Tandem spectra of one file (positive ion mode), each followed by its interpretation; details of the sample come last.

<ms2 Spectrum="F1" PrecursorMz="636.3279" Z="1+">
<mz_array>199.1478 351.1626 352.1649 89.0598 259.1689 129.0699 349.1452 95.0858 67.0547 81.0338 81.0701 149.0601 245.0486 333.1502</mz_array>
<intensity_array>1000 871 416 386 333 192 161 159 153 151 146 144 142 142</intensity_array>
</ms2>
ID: Formula candidates: C35H46N3O8+ (96% of fragment height). Low-mass fragments fit 129.0699 C10H9+, 95.0858 C7H11+, 89.0598 C4H9O2+, 81.0701 C6H9+, 81.0338 C5H5O+, 67.0547 C5H7+. Elutes at 341 s.

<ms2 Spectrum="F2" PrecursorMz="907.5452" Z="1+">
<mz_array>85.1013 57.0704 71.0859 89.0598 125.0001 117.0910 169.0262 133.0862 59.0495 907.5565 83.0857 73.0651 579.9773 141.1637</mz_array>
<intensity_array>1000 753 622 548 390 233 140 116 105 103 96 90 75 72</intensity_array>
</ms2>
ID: Low-mass fragments fit 141.1637 C10H21+, 133.0862 C6H13O3+, 117.0910 C6H13O2+, 89.0598 C4H9O2+, 85.1013 C6H13+, 83.0857 C6H11+, 73.0651 C4H9O+, 71.0859 C5H11+, 59.0495 C3H7O+, 57.0704 C4H9+. Elutes at 502 s.

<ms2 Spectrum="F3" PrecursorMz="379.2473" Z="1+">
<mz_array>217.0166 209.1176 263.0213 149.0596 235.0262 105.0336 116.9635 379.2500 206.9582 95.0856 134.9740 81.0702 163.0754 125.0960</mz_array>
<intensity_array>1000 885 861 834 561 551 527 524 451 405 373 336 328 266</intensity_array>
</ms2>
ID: Ion formula probably C22H35O5+. (p = 0.71). Elutes at 310 s.
Possible structures for C22H34O5 [M+H]+ (probability): 0.18 1,9-dideoxyforskolin, C=CC1(C)CC(=O)C2C3(C)CCCC(C)(C)C3C(O)C(OC(C)=O)C2(C)O1; 0.11 vitexilactone, CC(=O)OC1CC(C)C(O)(CCC2=CC(=O)OC2)C2(C)CCCC(C)(C)C12; 0.71 not listed
Peaks: 81.0702 C6H9+; 95.0856 C7H11+; 105.0336 C7H5O+; 125.0960 C8H13O+; 149.0596 C9H9O2+; 163.0754 C10H11O2+; 209.1176 C12H17O3+; 379.2500 precursor

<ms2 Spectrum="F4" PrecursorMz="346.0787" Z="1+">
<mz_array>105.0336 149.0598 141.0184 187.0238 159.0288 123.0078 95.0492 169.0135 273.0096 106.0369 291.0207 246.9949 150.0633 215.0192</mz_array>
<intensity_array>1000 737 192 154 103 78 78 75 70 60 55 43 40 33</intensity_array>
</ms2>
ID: Low-mass fragments fit 95.0492 C6H7O+. Elutes at 350 s.

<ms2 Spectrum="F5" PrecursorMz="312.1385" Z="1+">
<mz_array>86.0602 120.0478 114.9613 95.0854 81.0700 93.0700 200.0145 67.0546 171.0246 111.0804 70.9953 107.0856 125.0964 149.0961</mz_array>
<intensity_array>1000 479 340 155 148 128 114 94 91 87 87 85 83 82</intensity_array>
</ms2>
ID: C12H27NO4PS+; most likely C12H26NO4PS as [M+H]+. No structure assigned. (p = 0.89). Elutes at 276 s.
Peaks: 67.0546 C5H7+; 70.9953 C3H3S+; 81.0700 C6H9+; 86.0602 C4H8NO+; 93.0700 C7H9+; 95.0854 C7H11+; 107.0856 C8H11+; 111.0804 C7H11O+; 114.9613 H4O3PS+; 120.0478 C4H10NOS+; 125.0964 C8H13O+; 149.0961 C10H13O+; 171.0246 C4H12O3PS+; 200.0145 C4H11NO4PS+

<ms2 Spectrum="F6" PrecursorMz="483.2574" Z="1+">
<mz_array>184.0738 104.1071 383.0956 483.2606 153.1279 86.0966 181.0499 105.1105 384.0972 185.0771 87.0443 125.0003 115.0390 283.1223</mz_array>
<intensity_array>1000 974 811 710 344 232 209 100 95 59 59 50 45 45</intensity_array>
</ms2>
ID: Low-mass fragments fit 153.1279 C10H17O+, 104.1071 C5H14NO+, 87.0443 C4H7O2+, 86.0966 C5H12N+. Elutes at 182 s.

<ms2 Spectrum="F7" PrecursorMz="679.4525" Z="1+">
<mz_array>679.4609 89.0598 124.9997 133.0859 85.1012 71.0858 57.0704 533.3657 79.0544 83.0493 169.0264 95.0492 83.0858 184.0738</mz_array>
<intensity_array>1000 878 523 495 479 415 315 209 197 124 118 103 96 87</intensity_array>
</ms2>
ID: Low-mass fragments fit 133.0859 C6H13O3+, 95.0492 C6H7O+, 89.0598 C4H9O2+, 85.1012 C6H13+, 83.0858 C6H11+, 83.0493 C5H7O+, 79.0544 C6H7+, 71.0858 C5H11+, 57.0704 C4H9+. Elutes at 319 s.

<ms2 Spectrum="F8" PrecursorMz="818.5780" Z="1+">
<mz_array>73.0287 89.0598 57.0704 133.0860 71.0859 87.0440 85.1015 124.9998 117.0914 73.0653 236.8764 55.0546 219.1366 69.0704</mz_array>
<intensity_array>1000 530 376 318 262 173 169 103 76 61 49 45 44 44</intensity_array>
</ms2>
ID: Ion formula probably C40H84NO15+. (p = 0.69). Elutes at 455 s.
Possible structures for C40H80O15 [M+NH4]+ (probability): 0.06 CCCCCCCCCCCCOCCOCCOCCOCCOCCOCCOCCOCCOCCOCCOCCOCCOCCC(=O)OC; 0.04 CCCCCCCCCCCCCOCCOCCOCCOCCOCCOCCOCCOCCOCCOCCOCCOCCOCCC(=O)O; 0.90 not listed
Peaks: 55.0546 C4H7+; 57.0704 C4H9+; 69.0704 C5H9+; 71.0859 C5H11+; 73.0287 C3H5O2+; 73.0653 C4H9O+; 85.1015 C6H13+; 87.0440 C4H7O2+; 89.0598 C4H9O2+; 117.0914 C6H13O2+; 133.0860 C6H13O3+

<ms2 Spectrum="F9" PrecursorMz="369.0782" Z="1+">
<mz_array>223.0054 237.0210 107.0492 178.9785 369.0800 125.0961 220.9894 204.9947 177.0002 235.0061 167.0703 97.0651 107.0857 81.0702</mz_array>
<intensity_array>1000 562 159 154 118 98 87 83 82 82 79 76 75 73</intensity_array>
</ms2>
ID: Formula candidates: C15H18ClN4O3S+ (97% of fragment height). Low-mass fragments fit 125.0961 C8H13O+, 107.0857 C8H11+, 107.0492 C7H7O+, 97.0651 C6H9O+, 81.0702 C6H9+. Elutes at 234 s.

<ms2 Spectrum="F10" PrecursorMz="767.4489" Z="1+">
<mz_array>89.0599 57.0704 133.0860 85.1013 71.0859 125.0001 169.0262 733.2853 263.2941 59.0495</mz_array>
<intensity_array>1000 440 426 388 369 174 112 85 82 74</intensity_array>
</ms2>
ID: Low-mass fragments fit 133.0860 C6H13O3+, 89.0599 C4H9O2+, 85.1013 C6H13+, 71.0859 C5H11+, 59.0495 C3H7O+, 57.0704 C4H9+. Elutes at 500 s.

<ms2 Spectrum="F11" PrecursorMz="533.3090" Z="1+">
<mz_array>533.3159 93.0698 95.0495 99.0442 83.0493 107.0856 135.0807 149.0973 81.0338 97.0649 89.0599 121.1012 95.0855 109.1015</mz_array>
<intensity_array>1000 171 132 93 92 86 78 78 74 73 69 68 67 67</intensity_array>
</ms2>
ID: Low-mass fragments fit 135.0807 C9H11O+, 121.1012 C9H13+, 109.1015 C8H13+, 107.0856 C8H11+, 99.0442 C5H7O2+, 97.0649 C6H9O+, 95.0855 C7H11+, 95.0495 C6H7O+, 93.0698 C7H9+, 89.0599 C4H9O2+, 83.0493 C5H7O+, 81.0338 C5H5O+. Elutes at 265 s.

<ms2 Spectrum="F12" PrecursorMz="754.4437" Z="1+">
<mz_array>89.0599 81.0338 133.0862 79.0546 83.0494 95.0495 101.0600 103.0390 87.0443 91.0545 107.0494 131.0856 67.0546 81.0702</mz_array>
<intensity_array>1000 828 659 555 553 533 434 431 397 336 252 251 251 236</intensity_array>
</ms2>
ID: Formula candidates: C32H68NO18+ (100% of fragment height). Low-mass fragments fit 133.0862 C6H13O3+, 131.0856 C10H11+, 107.0494 C7H7O+, 103.0390 C4H7O3+, 101.0600 C5H9O2+, 95.0495 C6H7O+, 91.0545 C7H7+, 89.0599 C4H9O2+, 87.0443 C4H7O2+, 83.0494 C5H7O+, 81.0702 C6H9+, 81.0338 C5H5O+, 79.0546 C6H7+, 67.0546 C5H7+. Elutes at 196 s.

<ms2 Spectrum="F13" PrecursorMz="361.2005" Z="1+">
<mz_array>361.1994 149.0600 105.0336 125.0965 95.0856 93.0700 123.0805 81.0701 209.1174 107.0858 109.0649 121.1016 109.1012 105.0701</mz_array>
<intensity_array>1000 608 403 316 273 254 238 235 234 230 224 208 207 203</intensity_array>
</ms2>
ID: Ion formula probably C19H30NaO5+. (p = 0.60). Elutes at 256 s.
Peaks: 81.0701 C6H9+; 93.0700 C7H9+; 95.0856 C7H11+; 105.0336 C7H5O+; 105.0701 C8H9+; 107.0858 C8H11+; 109.0649 C7H9O+; 109.1012 C8H13+; 121.1016 C9H13+; 123.0805 C8H11O+; 125.0965 C8H13O+; 149.0600 C9H9O2+; 209.1174 C12H17O3+; 361.1994 precursor

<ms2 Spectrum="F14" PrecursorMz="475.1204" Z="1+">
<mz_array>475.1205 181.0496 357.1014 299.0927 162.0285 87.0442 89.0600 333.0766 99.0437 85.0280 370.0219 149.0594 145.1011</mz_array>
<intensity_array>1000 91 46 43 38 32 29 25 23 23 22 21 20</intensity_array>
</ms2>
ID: Ion formula probably C21H24NaO11+. (p = 0.73). Elutes at 179 s.
Possible structures for C21H24O11 [M+Na]+ (probability): 0.12 Catechin 3-O-glucose, OCC1OC(OC2Cc3c(O)cc(O)cc3OC2c2ccc(O)c(O)c2)C(O)C(O)C1O; 0.04 Catechin-4-ol 3-O-rhamnopyranoside, CC1OC(OC2C(O)c3c(O)cc(O)cc3OC2c2ccc(O)c(O)c2)C(O)C(O)C1O; 0.84 not listed
Peaks: 85.0280 C4H5O2+; 87.0442 C4H7O2+; 89.0600 C4H9O2+; 99.0437 C5H7O2+; 145.1011 C11H13+; 149.0594 C9H9O2+; 162.0285 C7H7NaO3+•; 181.0496 C9H9O4+; 299.0927 C17H15O5+; 333.0766 C20H13O5+; 475.1205 precursor

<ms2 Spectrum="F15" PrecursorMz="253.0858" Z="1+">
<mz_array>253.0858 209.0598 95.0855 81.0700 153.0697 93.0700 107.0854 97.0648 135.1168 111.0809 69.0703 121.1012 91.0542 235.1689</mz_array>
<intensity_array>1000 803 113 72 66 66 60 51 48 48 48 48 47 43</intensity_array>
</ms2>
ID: C16H13O3+; most likely C16H12O3 as [M+H]+. No structure assigned. (p = 0.79). Elutes at 278 s.
Possible structures (probability): 0.38 spiro[1,3-dioxolane-2,10'-anthracene]-9'-one, O=C1c2ccccc2C2(OCCO2)c2ccccc21 as [M+H]+; 0.09 2-hydroxyethyl 4-benzoylbenzoate, O=C(OCCO)c1ccc(C(=O)c2ccccc2)cc1 as [M+H-H2O]+; 0.53 not listed
Peaks: 91.0542 C7H7+; 153.0697 C12H9+; 209.0598 C14H9O2+; 253.0858 precursor

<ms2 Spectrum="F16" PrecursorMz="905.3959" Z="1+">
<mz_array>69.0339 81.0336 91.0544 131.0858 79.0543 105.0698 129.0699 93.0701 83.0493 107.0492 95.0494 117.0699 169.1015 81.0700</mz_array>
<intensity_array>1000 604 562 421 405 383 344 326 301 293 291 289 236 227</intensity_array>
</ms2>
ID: Low-mass fragments fit 169.1015 C13H13+, 131.0858 C10H11+, 129.0699 C10H9+, 117.0699 C9H9+, 107.0492 C7H7O+, 105.0698 C8H9+, 95.0494 C6H7O+, 93.0701 C7H9+, 91.0544 C7H7+, 83.0493 C5H7O+, 81.0700 C6H9+, 81.0336 C5H5O+, 79.0543 C6H7+, 69.0339 C4H5O+. Elutes at 297 s.

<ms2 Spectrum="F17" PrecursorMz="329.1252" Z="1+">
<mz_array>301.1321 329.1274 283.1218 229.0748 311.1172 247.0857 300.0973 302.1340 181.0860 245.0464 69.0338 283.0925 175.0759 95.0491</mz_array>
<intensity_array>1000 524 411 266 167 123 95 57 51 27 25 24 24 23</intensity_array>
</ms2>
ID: Likely metal adduct ion. (p = 0.79). Elutes at 180 s.

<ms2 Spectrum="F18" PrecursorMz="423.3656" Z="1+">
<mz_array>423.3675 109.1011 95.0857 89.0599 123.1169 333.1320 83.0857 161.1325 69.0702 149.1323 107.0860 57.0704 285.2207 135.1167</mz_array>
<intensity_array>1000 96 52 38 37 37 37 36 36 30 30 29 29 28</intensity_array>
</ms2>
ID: Low-mass fragments fit 161.1325 C12H17+, 149.1323 C11H17+, 135.1167 C10H15+, 123.1169 C9H15+, 109.1011 C8H13+, 107.0860 C8H11+, 95.0857 C7H11+, 89.0599 C4H9O2+, 83.0857 C6H11+, 69.0702 C5H9+, 57.0704 C4H9+. Elutes at 528 s.

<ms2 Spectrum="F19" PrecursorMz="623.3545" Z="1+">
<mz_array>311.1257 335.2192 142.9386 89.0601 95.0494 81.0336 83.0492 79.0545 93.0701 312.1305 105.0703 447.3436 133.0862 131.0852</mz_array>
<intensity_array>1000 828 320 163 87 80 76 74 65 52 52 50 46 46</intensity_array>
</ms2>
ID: Low-mass fragments fit 105.0703 C8H9+, 95.0494 C6H7O+, 93.0701 C7H9+, 89.0601 C4H9O2+, 83.0492 C5H7O+, 81.0336 C5H5O+, 79.0545 C6H7+. Elutes at 343 s.

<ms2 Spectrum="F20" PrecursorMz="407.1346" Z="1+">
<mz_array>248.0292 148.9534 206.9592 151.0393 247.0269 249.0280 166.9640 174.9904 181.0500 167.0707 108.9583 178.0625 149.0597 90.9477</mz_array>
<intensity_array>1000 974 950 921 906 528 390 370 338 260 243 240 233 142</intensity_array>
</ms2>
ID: No annotation. Elutes at 163 s.

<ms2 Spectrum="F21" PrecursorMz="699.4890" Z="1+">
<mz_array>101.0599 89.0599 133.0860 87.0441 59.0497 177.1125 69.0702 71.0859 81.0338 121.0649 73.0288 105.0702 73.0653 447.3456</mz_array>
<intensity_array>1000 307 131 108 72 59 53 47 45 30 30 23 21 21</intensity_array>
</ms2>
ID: Formula candidates: C35H71O13+ (94% of fragment height); C36H67N4O9+ (97% of fragment height). The first would be C35H70O13 as [M+H]+. Assuming C35H71O13+: fragments: 177.1125 C8H17O4+, 133.0860 C6H13O3+, 101.0599 C5H9O2+, 89.0599 C4H9O2+, 87.0441 C4H7O2+, 81.0338 C5H5O+, 71.0859 C5H11+, 69.0702 C5H9+, 59.0497 C3H7O+. Elutes at 383 s.

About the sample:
Mass spectrometer: Q Exactive
Study design: Study assesses how swabs used for collecting fecal samples affect LC-MS metabolomics. Swab types S1, S2 and S3 were extracted with water, ethanol or methanol at different concentrations, alongside swab-free blanks and fecal dilution series.
Run details: run type: blank; method: C18 RP-UHPLC Q Exactive positive
Project: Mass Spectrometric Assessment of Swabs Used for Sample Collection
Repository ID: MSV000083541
